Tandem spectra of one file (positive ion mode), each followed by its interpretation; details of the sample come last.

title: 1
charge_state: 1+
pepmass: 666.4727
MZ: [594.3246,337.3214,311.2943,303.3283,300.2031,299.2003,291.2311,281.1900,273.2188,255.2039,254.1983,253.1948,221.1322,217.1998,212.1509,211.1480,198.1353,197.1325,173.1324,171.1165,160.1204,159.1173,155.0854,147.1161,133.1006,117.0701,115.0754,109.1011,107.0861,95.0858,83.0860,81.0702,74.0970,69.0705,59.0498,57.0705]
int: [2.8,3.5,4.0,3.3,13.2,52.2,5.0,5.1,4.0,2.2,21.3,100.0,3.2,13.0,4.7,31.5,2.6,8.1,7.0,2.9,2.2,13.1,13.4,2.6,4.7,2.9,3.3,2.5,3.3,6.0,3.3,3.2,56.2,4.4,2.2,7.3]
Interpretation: Small ions: 173.1324 C13H17+, 159.1173 C12H15+, 155.0854 C12H11+, 95.0858 C7H11+, 74.0970 C4H12N+. Formula: undetermined. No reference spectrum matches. Retention 10.9 min.

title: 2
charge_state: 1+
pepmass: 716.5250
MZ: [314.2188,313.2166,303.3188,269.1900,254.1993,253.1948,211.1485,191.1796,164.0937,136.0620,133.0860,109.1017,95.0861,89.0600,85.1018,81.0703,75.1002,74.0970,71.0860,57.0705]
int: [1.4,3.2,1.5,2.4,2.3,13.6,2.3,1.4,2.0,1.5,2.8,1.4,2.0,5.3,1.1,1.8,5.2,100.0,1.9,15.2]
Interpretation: Small ions: 89.0600 C4H9O2+, 74.0970 C4H12N+. Formula: undetermined. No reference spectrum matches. Retention 11.2 min.

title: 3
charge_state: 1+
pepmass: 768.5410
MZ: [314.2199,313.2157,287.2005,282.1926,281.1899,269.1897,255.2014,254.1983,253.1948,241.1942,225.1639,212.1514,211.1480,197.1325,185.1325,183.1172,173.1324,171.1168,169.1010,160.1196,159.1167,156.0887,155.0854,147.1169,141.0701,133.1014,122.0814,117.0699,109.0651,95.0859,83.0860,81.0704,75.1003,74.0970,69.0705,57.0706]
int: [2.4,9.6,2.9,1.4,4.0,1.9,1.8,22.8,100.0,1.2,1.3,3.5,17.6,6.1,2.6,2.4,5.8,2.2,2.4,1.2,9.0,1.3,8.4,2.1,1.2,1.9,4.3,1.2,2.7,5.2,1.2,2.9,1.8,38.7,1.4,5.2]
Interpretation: Small ions: 173.1324 C13H17+, 159.1167 C12H15+, 155.0854 C12H11+, 95.0859 C7H11+. Formula: undetermined. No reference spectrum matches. Retention 10.8 min.

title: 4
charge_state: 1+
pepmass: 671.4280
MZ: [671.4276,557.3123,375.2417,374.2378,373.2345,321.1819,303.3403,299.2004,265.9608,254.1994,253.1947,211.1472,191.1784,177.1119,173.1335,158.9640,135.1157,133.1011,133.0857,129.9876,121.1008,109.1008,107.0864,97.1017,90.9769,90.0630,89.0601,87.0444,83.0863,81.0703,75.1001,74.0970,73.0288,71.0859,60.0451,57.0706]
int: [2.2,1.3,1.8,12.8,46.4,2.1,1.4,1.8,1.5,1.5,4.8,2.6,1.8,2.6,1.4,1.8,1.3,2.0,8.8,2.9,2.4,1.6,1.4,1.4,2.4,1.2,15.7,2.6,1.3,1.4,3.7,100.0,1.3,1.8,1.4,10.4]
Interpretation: Small ions: 89.0601 C4H9O2+. Commonly read as 89.0601 (polyethylene glycol unit), though other structures fit. Formula: undetermined. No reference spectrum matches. Retention 10.9 min.

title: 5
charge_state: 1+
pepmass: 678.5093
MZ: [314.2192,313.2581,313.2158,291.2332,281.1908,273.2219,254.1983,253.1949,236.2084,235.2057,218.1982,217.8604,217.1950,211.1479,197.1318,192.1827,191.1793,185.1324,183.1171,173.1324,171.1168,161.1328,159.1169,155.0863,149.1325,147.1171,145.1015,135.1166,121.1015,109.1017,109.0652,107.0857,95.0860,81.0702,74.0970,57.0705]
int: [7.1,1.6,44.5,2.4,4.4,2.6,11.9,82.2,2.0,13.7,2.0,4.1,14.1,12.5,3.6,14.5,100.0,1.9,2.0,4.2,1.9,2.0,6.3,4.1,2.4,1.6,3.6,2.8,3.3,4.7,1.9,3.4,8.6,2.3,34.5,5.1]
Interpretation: Small ions: 159.1169 C12H15+, 95.0860 C7H11+. Formula candidates: C43H68NO5+ 0.48. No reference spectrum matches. Retention 11.2 min.

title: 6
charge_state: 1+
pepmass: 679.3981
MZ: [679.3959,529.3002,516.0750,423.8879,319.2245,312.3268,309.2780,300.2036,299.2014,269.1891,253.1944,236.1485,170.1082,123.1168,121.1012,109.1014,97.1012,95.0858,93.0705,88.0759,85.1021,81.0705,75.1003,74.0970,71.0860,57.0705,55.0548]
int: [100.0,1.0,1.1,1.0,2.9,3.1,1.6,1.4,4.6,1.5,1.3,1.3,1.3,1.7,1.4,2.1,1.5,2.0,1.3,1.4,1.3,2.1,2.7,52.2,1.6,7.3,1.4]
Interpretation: The ion is C42H56NaO6+. Another ion of the same compound would help confirm this. Retention 10.8 min.

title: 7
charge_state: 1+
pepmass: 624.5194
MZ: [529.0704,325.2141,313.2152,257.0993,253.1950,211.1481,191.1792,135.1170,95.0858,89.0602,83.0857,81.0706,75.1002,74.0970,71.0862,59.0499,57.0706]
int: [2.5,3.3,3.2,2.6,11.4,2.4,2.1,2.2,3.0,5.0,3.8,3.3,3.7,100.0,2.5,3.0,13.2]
annotation: [null,null,null,null,"C19H25+",null,null,null,null,null,null,null,null,null,null,null,"C4H9+"]
Interpretation: Tentative composition C37H70NO6+. Retention 10.8 min.

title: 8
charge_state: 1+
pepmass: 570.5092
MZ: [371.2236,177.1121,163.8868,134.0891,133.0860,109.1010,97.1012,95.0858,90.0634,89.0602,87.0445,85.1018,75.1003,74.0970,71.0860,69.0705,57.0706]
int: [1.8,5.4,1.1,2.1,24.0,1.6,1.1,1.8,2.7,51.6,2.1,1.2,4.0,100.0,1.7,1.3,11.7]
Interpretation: Small ions: 89.0602 C4H9O2+. Commonly read as 89.0602 (polyethylene glycol unit), though other structures fit. Formula: undetermined. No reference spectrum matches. Retention 10.9 min.

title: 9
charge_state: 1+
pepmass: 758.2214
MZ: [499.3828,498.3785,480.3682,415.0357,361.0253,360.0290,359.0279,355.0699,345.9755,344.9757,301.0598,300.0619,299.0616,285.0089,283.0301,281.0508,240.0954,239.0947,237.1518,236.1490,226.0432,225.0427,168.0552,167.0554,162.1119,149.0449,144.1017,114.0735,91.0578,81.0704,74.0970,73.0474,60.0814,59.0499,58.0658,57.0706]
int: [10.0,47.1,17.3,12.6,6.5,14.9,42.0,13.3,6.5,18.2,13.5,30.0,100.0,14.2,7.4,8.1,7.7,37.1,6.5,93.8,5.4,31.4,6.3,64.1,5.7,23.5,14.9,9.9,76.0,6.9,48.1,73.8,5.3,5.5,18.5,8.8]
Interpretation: Likely siloxane background ion. This scan alone may not settle the call. Retention 11.3 min.

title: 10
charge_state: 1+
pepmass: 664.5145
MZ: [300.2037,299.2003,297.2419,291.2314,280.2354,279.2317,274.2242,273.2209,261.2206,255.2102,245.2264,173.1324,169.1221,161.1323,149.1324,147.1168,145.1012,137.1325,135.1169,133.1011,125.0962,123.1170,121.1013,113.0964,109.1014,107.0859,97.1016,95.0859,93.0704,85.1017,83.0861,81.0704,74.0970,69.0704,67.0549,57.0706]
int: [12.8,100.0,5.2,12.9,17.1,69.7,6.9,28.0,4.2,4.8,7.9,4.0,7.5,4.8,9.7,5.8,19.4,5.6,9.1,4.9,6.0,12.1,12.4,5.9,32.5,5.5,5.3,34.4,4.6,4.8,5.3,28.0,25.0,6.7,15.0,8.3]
annotation: [null,"C20H27O2+","C18H33O3+","C19H31O2+",null,"C18H31O2+",null,"C19H29O+","C18H29O+","C19H27+","C18H29+",null,"C10H17O2+","C12H17+","C11H17+","C11H15+","C11H13+","C10H17+","C10H15+",null,"C8H13O+","C9H15+",null,"C7H13O+","C8H13+","C8H11+","C7H13+","C7H11+","C7H9+","C6H13+","C6H11+","C6H9+","C4H12N+","C5H9+","C5H7+","C4H9+"]
Interpretation: Tentative composition C39H70NO7+. Another ion of the same compound would help confirm this. Retention 10.8 min.

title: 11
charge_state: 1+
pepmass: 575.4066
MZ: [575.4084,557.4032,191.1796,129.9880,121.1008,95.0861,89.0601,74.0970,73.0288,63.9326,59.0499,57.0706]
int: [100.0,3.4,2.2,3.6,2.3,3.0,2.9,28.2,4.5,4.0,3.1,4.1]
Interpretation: Small ions: 95.0861 C7H11+, 89.0601 C4H9O2+, 73.0288 C3H5O2+. Formula: undetermined. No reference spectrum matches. Retention 11.0 min.

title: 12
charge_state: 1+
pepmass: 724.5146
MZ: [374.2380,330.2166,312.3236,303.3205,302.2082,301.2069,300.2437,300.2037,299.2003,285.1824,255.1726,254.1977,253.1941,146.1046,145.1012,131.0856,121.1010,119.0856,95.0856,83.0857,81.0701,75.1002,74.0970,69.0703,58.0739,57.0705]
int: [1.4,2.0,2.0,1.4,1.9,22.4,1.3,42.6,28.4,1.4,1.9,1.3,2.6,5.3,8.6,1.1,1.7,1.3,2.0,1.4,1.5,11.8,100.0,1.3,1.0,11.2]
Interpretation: Small ions: 145.1012 C11H13+, 74.0970 C4H12N+. Formula: undetermined. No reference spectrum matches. Retention 10.8 min.

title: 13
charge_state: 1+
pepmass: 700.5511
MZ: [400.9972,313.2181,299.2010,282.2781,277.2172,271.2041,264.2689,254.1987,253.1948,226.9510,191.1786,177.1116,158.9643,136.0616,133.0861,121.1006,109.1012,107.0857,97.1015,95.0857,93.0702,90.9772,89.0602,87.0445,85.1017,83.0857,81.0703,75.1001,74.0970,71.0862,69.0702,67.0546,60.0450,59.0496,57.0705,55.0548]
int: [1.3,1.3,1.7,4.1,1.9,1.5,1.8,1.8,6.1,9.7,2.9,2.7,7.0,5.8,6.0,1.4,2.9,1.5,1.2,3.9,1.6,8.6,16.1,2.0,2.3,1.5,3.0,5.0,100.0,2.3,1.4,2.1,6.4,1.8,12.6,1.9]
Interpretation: Small ions: 136.0616 C5H6N5+, 89.0602 C4H9O2+. Commonly read as 89.0602 (polyethylene glycol unit), though other structures fit. Formula: undetermined. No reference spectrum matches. Retention 11.1 min.

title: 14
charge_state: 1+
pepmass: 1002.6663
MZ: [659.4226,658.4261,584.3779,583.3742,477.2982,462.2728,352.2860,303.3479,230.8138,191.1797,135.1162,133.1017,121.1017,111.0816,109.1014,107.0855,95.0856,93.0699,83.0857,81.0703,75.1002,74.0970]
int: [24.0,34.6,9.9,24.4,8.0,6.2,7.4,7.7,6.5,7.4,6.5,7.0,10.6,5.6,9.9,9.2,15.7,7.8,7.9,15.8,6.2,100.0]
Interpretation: Small ions: 109.1014 C8H13+, 107.0855 C8H11+, 95.0856 C7H11+, 93.0699 C7H9+, 83.0857 C6H11+, 81.0703 C6H9+. Formula: undetermined. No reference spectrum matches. Retention 11.1 min.

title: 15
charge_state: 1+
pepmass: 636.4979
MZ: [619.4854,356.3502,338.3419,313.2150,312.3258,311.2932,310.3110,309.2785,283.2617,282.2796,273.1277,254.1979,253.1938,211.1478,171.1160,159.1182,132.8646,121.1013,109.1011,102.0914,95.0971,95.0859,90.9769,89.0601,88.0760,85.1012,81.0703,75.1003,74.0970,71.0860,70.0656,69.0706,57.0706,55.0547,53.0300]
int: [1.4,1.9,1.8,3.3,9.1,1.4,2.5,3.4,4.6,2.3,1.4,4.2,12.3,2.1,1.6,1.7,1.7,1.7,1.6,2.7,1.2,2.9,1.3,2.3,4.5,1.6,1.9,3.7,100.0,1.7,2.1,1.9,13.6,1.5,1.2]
annotation: [null,null,null,null,"C20H42NO+",null,null,null,null,null,null,null,null,null,null,null,null,null,null,null,null,null,null,null,null,null,null,null,null,null,null,null,"C4H9+",null,null]
Interpretation: Tentative composition C41H66NO4+. Retention 10.8 min.

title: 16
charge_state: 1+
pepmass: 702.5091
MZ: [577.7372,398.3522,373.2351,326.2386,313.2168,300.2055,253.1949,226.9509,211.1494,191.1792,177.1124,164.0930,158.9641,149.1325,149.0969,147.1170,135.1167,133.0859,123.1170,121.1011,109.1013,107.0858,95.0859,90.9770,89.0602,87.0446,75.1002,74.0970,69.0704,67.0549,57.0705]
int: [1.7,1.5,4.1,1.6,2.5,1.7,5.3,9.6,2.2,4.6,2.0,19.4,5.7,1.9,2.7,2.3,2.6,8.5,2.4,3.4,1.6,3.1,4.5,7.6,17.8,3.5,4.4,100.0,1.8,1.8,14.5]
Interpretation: Small ions: 164.0930 C7H10N5+, 89.0602 C4H9O2+. Commonly read as 89.0602 (polyethylene glycol unit), though other structures fit. Formula: undetermined. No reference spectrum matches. Retention 10.9 min.

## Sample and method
Source given for the study: environmental samples
Acquired on: Q Exactive HF
Preparation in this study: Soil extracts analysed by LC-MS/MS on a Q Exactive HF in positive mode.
Method: positive mode LC-MS/MS, Q Exactive HF
Material: forest soil
Setting: forest
Title: Tuebingen Forest Soil Meta-Metabolome
